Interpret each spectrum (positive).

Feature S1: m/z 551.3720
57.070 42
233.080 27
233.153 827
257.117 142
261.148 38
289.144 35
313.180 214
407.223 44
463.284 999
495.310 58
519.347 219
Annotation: C35H51O5+; most likely C35H50O5 as [M+H]+. No structure assigned. Confidence 0.71. Retention time: 540 s.
Peak assignments: 57.070 = C4H9+; 233.153 = C15H21O2+; 257.117 = C16H17O3+; 313.180 = C20H25O3+; 463.284 = C30H39O4+ (C5H12O lost); 495.310 = C31H43O5+ (C4H8 lost); 519.347 = C34H47O4+ (CH4O lost)

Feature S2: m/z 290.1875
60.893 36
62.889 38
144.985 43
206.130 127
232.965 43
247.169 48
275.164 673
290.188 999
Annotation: Ranked ion formulas (unconfirmed): C14H29NO3P+ (64% of fragment height). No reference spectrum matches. Retention time: 515 s.

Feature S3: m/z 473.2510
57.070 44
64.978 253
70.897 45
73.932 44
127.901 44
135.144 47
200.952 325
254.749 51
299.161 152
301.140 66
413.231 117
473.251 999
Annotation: Composition C25H38NaO7+; not identified further. This scan alone may not settle the call. Retention time: 440 s.

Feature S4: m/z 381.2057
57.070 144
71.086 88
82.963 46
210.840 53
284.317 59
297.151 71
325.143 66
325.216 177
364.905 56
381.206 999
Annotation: Best ion formula, uncertain: C24H29O4+. Confidence 0.75. Retention time: 530 s.
Peak assignments: 57.070 = C4H9+; 71.086 = C5H11+; 325.143 = C20H21O4+ (C4H8 lost); 325.216 = C22H29O2+ (C2O2 lost); 381.206 = C24H29O4+ precursor

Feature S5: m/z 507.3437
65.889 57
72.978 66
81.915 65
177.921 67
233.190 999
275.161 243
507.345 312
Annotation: Ranked ion formulas (unconfirmed): C28H47N2O6+ (60% of fragment height). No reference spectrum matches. Retention time: 518 s.

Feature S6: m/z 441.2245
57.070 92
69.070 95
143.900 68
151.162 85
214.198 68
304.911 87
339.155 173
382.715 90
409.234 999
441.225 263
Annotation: Best ion formula, uncertain: C24H34NaO6+. Retention time: 422 s.

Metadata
Source given for the study: environmental samples
Instrument: Q Exactive
Method: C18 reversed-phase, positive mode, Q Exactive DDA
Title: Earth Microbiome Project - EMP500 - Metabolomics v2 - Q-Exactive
